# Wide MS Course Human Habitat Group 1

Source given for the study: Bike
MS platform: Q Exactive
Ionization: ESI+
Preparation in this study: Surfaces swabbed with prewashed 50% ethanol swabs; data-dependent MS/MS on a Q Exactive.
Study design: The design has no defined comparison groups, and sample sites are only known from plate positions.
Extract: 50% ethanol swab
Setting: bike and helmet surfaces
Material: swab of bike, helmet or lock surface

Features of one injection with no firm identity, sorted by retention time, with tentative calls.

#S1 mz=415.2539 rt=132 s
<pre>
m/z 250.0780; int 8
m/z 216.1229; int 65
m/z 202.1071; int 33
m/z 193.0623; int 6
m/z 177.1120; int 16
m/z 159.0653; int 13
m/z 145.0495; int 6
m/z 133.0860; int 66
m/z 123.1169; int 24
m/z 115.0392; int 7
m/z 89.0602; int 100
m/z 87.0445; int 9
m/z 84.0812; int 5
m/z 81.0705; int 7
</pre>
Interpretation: [M+H]+ of C18H38O10, probably Nonaethylene glycol, OCCOCCOCCOCCOCCOCCOCCOCCOCCO. Likely class: Organooxygen compounds.
Annotated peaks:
81.0705 = C6H9+
87.0445 = C4H7O2+
89.0602 = C4H9O2+ from *CCOCCO
115.0392 = C5H7O3+
123.1169 = C9H15+
133.0860 = C6H13O3+ from *CCOCCOCCO
145.0495 = C6H9O4+
159.0653 = C7H11O4+
177.1120 = C8H17O4+ from *CCOCCOCCOCCO
Candidates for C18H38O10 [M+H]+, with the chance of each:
0.86 Nonaethylene glycol, OCCOCCOCCOCCOCCOCCOCCOCCOCCO
0.14 none of these

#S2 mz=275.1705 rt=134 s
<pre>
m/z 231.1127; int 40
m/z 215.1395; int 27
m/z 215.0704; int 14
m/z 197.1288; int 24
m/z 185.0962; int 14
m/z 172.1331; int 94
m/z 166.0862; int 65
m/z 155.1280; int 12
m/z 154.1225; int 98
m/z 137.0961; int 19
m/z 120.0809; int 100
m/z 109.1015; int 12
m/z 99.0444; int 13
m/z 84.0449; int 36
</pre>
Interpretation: By mass alone: 84.0449 C4H6NO+.

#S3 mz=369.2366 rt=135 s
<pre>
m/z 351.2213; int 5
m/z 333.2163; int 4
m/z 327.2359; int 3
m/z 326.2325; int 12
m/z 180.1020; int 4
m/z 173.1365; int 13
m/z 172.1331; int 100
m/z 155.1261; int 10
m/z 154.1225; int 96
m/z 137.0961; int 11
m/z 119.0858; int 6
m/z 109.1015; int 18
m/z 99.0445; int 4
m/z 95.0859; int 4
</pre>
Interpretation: Ion formula probably C19H33N2O5+.
Annotated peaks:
109.1015 = C8H13+
119.0858 = C9H11+
137.0961 = C9H13O+
154.1225 = C9H16NO+
172.1331 = C9H18NO2+ (C10H15NO3 lost)
180.1020 = C10H14NO2+ (C9H19NO3 lost)
326.2325 = C18H32NO4+ (HNCO lost)
333.2163 = C19H29N2O3+ (2 H2O lost)

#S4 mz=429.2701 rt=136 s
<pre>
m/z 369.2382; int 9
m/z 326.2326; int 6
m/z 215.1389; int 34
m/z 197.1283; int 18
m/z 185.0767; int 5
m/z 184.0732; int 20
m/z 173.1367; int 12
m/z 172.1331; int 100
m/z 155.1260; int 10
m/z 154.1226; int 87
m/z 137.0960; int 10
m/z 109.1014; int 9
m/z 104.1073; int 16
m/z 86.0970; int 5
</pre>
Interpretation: Ion formula probably C20H37N4O6+.
Annotated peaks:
86.0970 = C5H12N+
104.1073 = C5H14NO+
109.1014 = C8H13+
137.0960 = C9H13O+
154.1226 = C9H16NO+
172.1331 = C9H18NO2+
184.0732 = C9H12O4+•
197.1283 = C10H17N2O2+
215.1389 = C10H19N2O3+
326.2326 = C18H32NO4+ (C2H5N3O2 lost)
369.2382 = C19H33N2O5+ (CH4N2O lost)
Candidates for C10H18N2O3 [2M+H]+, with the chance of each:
0.12 2-[1-[(carbamoylamino)methyl]cyclohexyl]acetic acid, NC(=O)NCC1(CC(=O)O)CCCCC1
0.88 none of these

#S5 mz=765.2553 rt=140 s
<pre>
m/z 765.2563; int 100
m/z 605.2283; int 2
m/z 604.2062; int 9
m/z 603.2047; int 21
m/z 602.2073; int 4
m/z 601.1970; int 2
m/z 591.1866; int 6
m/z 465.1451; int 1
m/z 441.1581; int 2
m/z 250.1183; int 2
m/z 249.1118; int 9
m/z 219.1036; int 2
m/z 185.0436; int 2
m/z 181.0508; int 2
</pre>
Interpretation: [M+Na]+ of C34H46O18; probably Eleutheroside E, COc1cc(C2OCC3C(c4cc(OC)c(OC5OC(CO)C(O)C(O)C5O)c(OC)c4)OCC23)cc(OC)c1OC1OC(CO)C(O)C(O)C1O or a near isomer.
Annotated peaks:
181.0508 = C9H9O4+
249.1118 = C14H17O4+
441.1581 = C15H30NaO13+
465.1451 = C15H29O16+
591.1866 = C32H31O11+ (C2H15NaO7 lost)
602.2073 = C23H38O18+•
603.2047 = C28H36NaO13+ (C6H10O5 lost)
765.2563 = C34H46NaO18+ (precursor)
Candidates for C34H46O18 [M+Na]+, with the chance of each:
0.76 Eleutheroside E, COc1cc(C2OCC3C(c4cc(OC)c(OC5OC(CO)C(O)C(O)C5O)c(OC)c4)OCC23)cc(OC)c1OC1OC(CO)C(O)C(O)C1O
0.24 none of these

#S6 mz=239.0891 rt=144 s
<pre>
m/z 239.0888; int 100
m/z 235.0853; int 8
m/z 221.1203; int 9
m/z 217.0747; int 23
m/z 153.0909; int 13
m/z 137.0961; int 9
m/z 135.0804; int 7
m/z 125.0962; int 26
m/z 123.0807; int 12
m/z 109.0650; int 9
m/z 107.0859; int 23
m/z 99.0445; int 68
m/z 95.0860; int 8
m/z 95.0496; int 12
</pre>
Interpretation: C10H16NaO5+; most likely C10H16O5 as [M+Na]+. No structure assigned.
Annotated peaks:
95.0496 = C6H7O+ (C4H9NaO4 lost)
95.0860 = C7H11+ (C3H5NaO5 lost)
99.0445 = C5H7O2+ (C5H9NaO3 lost)
107.0859 = C8H11+ (C2H5NaO5 lost)
109.0650 = C7H9O+ (C3H7NaO4 lost)
123.0807 = C8H11O+ (C2H5NaO4 lost)
125.0962 = C8H13O+ (C2H3NaO4 lost)
135.0804 = C9H11O+ (CH5NaO4 lost)
137.0961 = C9H13O+ (CH3NaO4 lost)
153.0909 = C9H13O2+ (CH3NaO3 lost)
239.0888 = C10H16NaO5+ (precursor)

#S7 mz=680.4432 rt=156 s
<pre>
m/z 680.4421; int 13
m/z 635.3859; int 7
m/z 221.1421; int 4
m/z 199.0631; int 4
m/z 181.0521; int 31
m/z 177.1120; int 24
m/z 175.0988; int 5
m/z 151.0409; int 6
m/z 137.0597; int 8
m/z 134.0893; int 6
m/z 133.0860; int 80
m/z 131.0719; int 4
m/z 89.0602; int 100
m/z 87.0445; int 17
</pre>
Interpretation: Ion formula probably C30H66NO15+.
Annotated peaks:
87.0445 = C4H7O2+
89.0602 = C4H9O2+
133.0860 = C6H13O3+
137.0597 = C8H9O2+
177.1120 = C8H17O4+
181.0521 = C12H7NO+•
635.3859 = C28H59O15+ (C2H7N lost)
680.4421 = C30H66NO15+ (precursor)

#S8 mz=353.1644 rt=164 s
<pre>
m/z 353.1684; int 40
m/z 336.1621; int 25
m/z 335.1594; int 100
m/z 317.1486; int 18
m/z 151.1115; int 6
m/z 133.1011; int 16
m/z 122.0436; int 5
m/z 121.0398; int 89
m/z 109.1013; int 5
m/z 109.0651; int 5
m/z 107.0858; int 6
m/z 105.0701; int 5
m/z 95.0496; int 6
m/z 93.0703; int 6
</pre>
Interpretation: By mass alone: 133.1011 C10H13+, 109.1013 C8H13+, 109.0651 C7H9O+, 107.0858 C8H11+, 105.0701 C8H9+, 95.0496 C6H7O+, 93.0703 C7H9+.

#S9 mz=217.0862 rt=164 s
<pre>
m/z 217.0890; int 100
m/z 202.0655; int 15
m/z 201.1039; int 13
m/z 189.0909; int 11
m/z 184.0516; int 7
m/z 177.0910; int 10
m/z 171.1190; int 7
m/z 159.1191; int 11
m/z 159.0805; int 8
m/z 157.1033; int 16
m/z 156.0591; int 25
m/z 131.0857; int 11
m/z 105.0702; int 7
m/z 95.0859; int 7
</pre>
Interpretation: Losses from the precursor: CO to 189.0909, C3H2O3 to 131.0857. By mass alone: 131.0857 C10H11+, 105.0702 C8H9+, 95.0859 C7H11+.

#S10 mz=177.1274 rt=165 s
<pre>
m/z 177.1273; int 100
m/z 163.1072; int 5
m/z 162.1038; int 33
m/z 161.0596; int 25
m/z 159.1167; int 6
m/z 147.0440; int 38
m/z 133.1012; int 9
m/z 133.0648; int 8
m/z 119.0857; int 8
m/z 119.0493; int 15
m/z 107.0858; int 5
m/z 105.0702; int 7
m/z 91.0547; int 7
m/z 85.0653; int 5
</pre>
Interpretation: The ion is C12H17O+.
Annotated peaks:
85.0653 = C5H9O+ (C7H8 lost)
91.0547 = C7H7+ (C5H10O lost)
105.0702 = C8H9+ (C4H8O lost)
107.0858 = C8H11+ (C4H6O lost)
119.0493 = C8H7O+ (C4H10 lost)
119.0857 = C9H11+ (C3H6O lost)
133.0648 = C9H9O+ (C3H8 lost)
133.1012 = C10H13+ (C2H4O lost)
159.1167 = C12H15+ (H2O lost)
162.1038 = C11H14O+•
177.1273 = C12H17O+ (precursor)

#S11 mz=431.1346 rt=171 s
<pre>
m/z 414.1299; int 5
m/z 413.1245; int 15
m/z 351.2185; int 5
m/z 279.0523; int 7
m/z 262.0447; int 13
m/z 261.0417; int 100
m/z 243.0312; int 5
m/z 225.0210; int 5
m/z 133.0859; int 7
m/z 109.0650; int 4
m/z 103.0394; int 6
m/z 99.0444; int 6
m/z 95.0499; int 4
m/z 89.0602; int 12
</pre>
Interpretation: Losses from the precursor: H2O to 413.1245. By mass alone: 103.0394 C4H7O3+, 99.0444 C5H7O2+, 89.0602 C4H9O2+.

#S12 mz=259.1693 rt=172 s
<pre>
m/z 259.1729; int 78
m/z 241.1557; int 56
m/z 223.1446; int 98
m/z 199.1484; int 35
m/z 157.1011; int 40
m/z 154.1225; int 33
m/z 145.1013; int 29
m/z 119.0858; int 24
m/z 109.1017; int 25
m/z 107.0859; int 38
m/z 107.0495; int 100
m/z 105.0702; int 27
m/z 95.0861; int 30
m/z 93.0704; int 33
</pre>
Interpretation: Losses from the precursor: C2H4O2 to 199.1484. By mass alone: 157.1011 C12H13+, 145.1013 C11H13+, 119.0858 C9H11+, 109.1017 C8H13+, 107.0859 C8H11+, 107.0495 C7H7O+, 105.0702 C8H9+, 95.0861 C7H11+, 93.0704 C7H9+.

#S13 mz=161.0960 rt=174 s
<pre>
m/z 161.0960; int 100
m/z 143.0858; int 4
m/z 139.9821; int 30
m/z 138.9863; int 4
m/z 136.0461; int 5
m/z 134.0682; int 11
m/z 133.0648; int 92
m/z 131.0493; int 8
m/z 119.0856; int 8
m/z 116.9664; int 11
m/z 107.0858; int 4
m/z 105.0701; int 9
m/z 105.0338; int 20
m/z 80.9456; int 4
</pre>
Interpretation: C11H13O+; most likely C11H12O as [M+H]+. No structure assigned.
Annotated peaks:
105.0338 = C7H5O+ (C4H8 lost)
105.0701 = C8H9+ (C3H4O lost)
107.0858 = C8H11+ (C3H2O lost)
119.0856 = C9H11+ (C2H2O lost)
131.0493 = C9H7O+ (C2H6 lost)
133.0648 = C9H9O+ (C2H4 lost)
161.0960 = C11H13O+ (precursor)

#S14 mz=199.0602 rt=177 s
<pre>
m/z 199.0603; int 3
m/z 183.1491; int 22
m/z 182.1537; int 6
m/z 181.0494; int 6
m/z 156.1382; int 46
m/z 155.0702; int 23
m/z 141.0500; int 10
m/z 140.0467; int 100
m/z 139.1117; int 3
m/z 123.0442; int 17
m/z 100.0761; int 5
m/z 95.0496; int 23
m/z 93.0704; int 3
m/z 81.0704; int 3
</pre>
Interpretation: [M+H]+ of C9H10O5; best candidate, uncertain: Syringic acid, COc1cc(C(=O)O)cc(OC)c1O. Likely class: Benzene and substituted derivatives.
Annotated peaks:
95.0496 = C6H7O+ (C3H4O4 lost)
123.0442 = C7H7O2+ (C2H4O3 lost)
140.0467 = C7H8O3+•
155.0702 = C8H11O3+ (CO2 lost)
181.0494 = C9H9O4+ (H2O lost)
199.0603 = C9H11O5+ (precursor)
Candidates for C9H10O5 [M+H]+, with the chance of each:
0.66 Syringic acid, COc1cc(C(=O)O)cc(OC)c1O
0.34 none of these

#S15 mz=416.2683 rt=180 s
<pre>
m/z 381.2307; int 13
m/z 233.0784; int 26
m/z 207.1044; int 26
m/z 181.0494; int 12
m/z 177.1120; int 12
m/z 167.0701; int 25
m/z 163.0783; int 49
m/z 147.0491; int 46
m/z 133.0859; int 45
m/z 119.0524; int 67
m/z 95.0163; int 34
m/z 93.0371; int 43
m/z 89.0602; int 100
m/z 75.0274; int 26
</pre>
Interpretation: Ion formula probably C18H42NO7S+. The call may need more than this one scan.
Annotated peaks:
75.0274 = C3H7S+
89.0602 = C4H9O2+
93.0371 = C3H9OS+
95.0163 = C2H7O2S+
119.0524 = C5H11OS+
133.0859 = C6H13O3+
163.0783 = C7H15O2S+
167.0701 = C9H11O3+
177.1120 = C8H17O4+
381.2307 = C18H37O6S+ (H2O + NH3 lost)
Candidates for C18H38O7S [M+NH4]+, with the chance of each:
0.15 2-[2-(2-dodecoxyethoxy)ethoxy]ethyl hydrogen sulfate, CCCCCCCCCCCCOCCOCCOCCOS(=O)(=O)O
0.85 none of these

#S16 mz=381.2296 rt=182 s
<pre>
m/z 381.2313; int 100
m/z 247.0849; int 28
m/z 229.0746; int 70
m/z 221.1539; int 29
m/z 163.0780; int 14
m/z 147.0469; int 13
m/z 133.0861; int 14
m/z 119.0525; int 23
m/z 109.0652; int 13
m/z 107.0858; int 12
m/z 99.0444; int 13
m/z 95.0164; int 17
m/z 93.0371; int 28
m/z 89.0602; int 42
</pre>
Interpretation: By mass alone: 133.0861 C6H13O3+, 109.0652 C7H9O+, 107.0858 C8H11+, 99.0444 C5H7O2+, 89.0602 C4H9O2+. Candidate ion formulas, none certain: C18H37O6S+, score 0.43.

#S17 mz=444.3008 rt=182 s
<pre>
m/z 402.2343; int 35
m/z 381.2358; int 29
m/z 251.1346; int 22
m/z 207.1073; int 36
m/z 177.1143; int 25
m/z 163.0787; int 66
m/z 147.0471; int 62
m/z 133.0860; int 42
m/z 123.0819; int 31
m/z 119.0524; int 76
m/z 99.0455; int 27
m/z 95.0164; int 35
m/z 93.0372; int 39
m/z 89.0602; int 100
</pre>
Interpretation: By mass alone: 89.0602 C4H9O2+.

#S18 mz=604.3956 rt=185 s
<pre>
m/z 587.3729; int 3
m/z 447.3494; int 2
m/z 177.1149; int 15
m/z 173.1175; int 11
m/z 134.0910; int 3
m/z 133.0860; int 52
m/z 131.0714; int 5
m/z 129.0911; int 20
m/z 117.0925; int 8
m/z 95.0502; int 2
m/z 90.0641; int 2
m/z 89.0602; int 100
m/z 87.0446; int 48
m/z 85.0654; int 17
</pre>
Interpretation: By mass alone: 89.0602 C4H9O2+, 87.0446 C4H7O2+, 85.0654 C5H9O+.

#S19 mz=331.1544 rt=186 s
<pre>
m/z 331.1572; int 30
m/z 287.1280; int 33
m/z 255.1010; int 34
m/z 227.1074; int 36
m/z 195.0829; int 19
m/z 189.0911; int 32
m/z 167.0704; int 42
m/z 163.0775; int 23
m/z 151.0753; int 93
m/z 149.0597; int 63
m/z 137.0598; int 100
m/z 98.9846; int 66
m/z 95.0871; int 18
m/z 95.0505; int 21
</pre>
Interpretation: C19H23O5+; most likely C19H22O5 as [M+H]+. No structure assigned.

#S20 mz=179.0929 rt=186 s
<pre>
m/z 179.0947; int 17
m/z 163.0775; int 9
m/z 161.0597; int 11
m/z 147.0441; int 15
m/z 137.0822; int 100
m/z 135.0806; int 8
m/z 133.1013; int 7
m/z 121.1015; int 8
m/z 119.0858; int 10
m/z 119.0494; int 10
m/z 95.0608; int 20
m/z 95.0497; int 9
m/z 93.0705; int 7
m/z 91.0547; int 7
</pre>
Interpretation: Ion formula probably C8H11N4O+. This scan alone may not settle the call.
Annotated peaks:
95.0497 = C6H7O+ (C2H4N4 lost)
95.0608 = C5H7N2+ (C3H4N2O lost)
137.0822 = C6H9N4+ (C2H2O lost)
179.0947 = C8H11N4O+ (precursor)

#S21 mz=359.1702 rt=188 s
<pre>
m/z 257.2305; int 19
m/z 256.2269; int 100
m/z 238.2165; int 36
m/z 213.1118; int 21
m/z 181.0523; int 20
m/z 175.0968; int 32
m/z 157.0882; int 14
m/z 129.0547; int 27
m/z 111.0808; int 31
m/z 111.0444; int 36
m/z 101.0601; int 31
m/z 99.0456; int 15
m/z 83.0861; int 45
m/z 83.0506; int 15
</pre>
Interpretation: Ion formula probably C17H27O8+.
Annotated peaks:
83.0861 = C6H11+
101.0601 = C5H9O2+
111.0444 = C6H7O2+
111.0808 = C7H11O+
129.0547 = C6H9O3+
175.0968 = C8H15O4+ (C9H12O4 lost)
213.1118 = C11H17O4+ (C6H10O4 lost)

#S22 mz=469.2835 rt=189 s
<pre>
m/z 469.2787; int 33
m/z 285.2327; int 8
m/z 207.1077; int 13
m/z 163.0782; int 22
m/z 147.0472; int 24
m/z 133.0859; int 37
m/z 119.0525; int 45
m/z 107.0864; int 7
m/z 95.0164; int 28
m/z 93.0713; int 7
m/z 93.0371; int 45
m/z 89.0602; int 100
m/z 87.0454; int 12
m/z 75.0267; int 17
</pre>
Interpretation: By mass alone: 107.0864 C8H11+, 89.0602 C4H9O2+. Candidate ion formulas, none certain: C22H45O8S+, score 0.16.

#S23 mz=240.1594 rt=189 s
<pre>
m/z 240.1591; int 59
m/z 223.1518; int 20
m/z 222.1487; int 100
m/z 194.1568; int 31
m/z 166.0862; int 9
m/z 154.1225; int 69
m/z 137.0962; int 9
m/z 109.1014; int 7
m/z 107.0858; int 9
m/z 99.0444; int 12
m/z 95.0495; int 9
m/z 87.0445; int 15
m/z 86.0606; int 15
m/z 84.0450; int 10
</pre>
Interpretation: C13H22NO3+; most likely C13H21NO3 as [M+H]+. No structure assigned.
Annotated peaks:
84.0450 = C4H6NO+ (C9H16O2 lost)
86.0606 = C4H8NO+ (C9H14O2 lost)
87.0445 = C4H7O2+ (C9H15NO lost)
95.0495 = C6H7O+ (C7H15NO2 lost)
99.0444 = C5H7O2+ (C8H15NO lost)
107.0858 = C8H11+ (C5H11NO3 lost)
109.1014 = C8H13+ (C5H9NO3 lost)
137.0962 = C9H13O+ (C4H9NO2 lost)
154.1225 = C9H16NO+ (C4H6O2 lost)
166.0862 = C9H12NO2+ (C4H10O lost)
222.1487 = C13H20NO2+ (H2O lost)
240.1591 = C13H22NO3+ (precursor)

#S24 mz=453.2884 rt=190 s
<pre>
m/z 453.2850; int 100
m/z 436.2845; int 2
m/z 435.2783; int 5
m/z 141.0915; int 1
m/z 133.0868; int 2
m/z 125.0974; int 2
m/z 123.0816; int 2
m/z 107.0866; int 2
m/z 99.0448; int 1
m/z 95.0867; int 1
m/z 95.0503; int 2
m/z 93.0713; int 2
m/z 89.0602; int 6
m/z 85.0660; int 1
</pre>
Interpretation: Losses from the precursor: H2O to 435.2783. By mass alone: 141.0915 C8H13O2+, 133.0868 C6H13O3+, 99.0448 C5H7O2+, 89.0602 C4H9O2+.

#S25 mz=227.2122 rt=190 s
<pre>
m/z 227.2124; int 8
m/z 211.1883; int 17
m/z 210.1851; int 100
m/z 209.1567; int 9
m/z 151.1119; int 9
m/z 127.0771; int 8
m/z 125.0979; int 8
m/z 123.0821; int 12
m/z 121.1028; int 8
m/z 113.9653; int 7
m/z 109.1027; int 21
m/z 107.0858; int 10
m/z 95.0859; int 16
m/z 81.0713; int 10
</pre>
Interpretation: Ion formula probably C13H27N2O+. The call may need more than this one scan.
Annotated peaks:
95.0859 = C7H11+ (C6H16N2O lost)
107.0858 = C8H11+ (C5H16N2O lost)
210.1851 = C13H24NO+ (NH3 lost)
227.2124 = C13H27N2O+ (precursor)

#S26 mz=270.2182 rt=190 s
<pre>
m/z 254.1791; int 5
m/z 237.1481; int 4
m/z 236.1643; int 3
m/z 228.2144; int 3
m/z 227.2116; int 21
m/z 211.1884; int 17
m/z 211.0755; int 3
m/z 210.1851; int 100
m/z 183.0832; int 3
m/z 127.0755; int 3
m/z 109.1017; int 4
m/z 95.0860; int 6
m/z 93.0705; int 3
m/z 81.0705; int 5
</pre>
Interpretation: C14H28N3O2+; most likely C14H27N3O2 as [M+H]+. No structure assigned.
Annotated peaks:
81.0705 = C6H9+ (C8H19N3O2 lost)
95.0860 = C7H11+ (C7H17N3O2 lost)
210.1851 = C13H24NO+ (CH4N2O lost)
227.2116 = C13H27N2O+ (HNCO lost)

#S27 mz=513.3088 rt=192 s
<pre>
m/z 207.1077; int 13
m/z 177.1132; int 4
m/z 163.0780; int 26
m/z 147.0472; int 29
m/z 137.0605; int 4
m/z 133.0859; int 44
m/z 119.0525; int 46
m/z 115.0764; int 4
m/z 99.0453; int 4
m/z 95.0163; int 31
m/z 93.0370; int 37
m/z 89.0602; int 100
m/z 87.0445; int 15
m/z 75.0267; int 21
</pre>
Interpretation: By mass alone: 89.0602 C4H9O2+, 87.0445 C4H7O2+.

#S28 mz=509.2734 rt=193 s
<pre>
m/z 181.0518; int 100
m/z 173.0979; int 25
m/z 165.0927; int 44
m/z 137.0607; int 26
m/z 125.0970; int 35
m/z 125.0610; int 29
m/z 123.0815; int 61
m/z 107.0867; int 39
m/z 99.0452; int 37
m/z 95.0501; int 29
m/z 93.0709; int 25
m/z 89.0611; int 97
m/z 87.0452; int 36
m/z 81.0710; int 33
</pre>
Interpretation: By mass alone: 137.0607 C8H9O2+, 125.0970 C8H13O+, 123.0815 C8H11O+, 95.0501 C6H7O+.

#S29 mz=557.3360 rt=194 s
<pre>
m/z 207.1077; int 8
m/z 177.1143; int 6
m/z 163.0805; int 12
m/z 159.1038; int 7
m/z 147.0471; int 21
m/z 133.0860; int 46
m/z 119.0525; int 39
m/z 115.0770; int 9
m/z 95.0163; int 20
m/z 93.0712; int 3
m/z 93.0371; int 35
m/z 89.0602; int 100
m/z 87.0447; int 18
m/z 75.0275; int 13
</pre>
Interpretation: By mass alone: 89.0602 C4H9O2+, 87.0447 C4H7O2+.
